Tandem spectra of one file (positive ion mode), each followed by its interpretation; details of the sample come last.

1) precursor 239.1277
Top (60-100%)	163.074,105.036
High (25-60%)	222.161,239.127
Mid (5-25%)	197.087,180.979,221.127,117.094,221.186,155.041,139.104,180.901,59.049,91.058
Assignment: Likely formula C13H18O4 ([M+H]+, ion C13H19O4+). Retention 1.1 min.

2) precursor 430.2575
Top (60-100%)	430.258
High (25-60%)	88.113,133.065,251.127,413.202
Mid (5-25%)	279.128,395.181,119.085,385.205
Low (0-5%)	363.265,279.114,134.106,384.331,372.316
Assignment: Low-mass fragments fit 119.085 C9H11+, 88.113 C5H14N+. Retention 1.0 min.

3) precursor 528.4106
Top (60-100%)	528.408 [precursor]
Mid (5-25%)	511.384 [C26H55O9+ (NH3 lost)],371.228 [C16H35O9+ (C10H23N lost)],387.274
Low (0-5%)	133.084,511.259,89.058,352.158,229.145 [C15H19NO+•],88.111,339.290,177.114,119.088,229.220
Assignment: Tentatively CCCCCCCCCCOCCOCCOCCOCCOCCOCCOCCOCCO or a related isomer (C26H54O9, [M+NH4]+). A better scan would help confirm this. Confidence 0.64. Retention 1.1 min.
Candidates for C26H54O9 [M+NH4]+, with the chance of each: 0.64 CCCCCCCCCCOCCOCCOCCOCCOCCOCCOCCOCCO; 0.36 other

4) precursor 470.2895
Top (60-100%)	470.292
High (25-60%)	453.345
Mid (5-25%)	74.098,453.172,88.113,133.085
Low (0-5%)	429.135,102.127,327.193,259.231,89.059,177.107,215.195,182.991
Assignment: Tentative composition C28H40NO5+. This ion alone may not settle the call. Retention 1.0 min.

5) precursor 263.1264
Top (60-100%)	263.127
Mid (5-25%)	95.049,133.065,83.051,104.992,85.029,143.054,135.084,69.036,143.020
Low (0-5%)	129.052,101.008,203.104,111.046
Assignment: Composition C15H19O4+; not identified further. A better scan would help confirm this. Retention 1.1 min.

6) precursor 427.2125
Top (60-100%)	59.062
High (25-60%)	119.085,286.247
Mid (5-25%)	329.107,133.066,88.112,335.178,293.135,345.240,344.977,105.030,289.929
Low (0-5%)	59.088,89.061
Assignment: Low-mass fragments fit 119.085 C9H11+, 88.112 C5H14N+. Retention 1.0 min.

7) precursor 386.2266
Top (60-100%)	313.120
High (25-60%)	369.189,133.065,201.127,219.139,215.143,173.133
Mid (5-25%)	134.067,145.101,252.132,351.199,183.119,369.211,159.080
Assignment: Low-mass fragments fit 173.133 C13H17+, 145.101 C11H13+. Retention 1.0 min.

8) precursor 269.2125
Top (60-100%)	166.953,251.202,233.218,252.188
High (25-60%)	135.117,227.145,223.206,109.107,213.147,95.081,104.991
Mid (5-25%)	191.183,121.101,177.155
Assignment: Losses from the precursor: H2O to 251.202. Low-mass fragments fit 135.117 C10H15+, 121.101 C9H13+. Retention 1.1 min.

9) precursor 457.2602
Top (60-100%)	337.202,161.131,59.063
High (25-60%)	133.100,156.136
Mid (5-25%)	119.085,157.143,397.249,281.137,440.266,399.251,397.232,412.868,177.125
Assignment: Low-mass fragments fit 119.085 C9H11+. Retention 1.1 min.

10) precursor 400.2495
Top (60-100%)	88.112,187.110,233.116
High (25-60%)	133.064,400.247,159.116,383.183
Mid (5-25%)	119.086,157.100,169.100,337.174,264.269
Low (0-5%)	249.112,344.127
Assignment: Low-mass fragments fit 159.116 C12H15+, 119.086 C9H11+, 88.112 C5H14N+. Retention 1.0 min.

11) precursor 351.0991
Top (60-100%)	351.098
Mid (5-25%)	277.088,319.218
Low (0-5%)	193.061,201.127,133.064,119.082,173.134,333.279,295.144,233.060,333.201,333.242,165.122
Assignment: Tentative composition C19H20KO4+. This ion alone may not settle the call. Retention 1.0 min.

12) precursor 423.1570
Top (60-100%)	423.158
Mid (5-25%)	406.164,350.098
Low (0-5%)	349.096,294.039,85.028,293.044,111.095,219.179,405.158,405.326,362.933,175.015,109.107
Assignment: Composition C23H28KO5+; not identified further. This ion alone may not settle the call. Retention 1.0 min.

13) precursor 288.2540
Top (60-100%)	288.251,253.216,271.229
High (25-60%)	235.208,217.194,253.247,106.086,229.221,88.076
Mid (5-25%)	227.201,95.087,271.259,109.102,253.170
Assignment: Losses from the precursor: NH3 to 271.229, H2O + NH3 to 253.216. Low-mass fragments fit 106.086 C4H12NO2+, 88.076 C4H10NO+. Retention 1.0 min.

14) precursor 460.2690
Top (60-100%)	460.270 [precursor],415.211 [C24H31O6+ (C2H7N lost)]
High (25-60%)	119.085 [C9H11+]
Mid (5-25%)	135.080 [C9H11O+],281.138 [C15H21O5+ (C11H17NO lost)]
Low (0-5%)	425.231 [C26H33O5+ (H2O + NH3 lost)],419.180,187.111 [C13H15O+],133.065,159.116,147.064,309.170,107.084,129.055
Assignment: Tentative composition C26H38NO6+. Confidence 0.59. Retention 1.1 min.

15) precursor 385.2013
Top (60-100%)	133.065 [C9H9O+]
High (25-60%)	251.127 [C14H19O4+ (C9H10O lost)],385.202 [precursor]
Mid (5-25%)	367.193,235.128,265.158 [C19H21O+ (C4H8O4 lost)]
Low (0-5%)	59.062,326.250,367.322,119.085,368.270,105.069,303.146,340.888
Assignment: Likely formula C23H28O5 ([M+H]+, ion C23H29O5+). Confidence 0.84. Retention 1.0 min.

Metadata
Sample origin: Mus musculus
This injection: time: 16 weeks of age; treatment: control diet; strain: C57BL/6; material: sciatic nerve
Title: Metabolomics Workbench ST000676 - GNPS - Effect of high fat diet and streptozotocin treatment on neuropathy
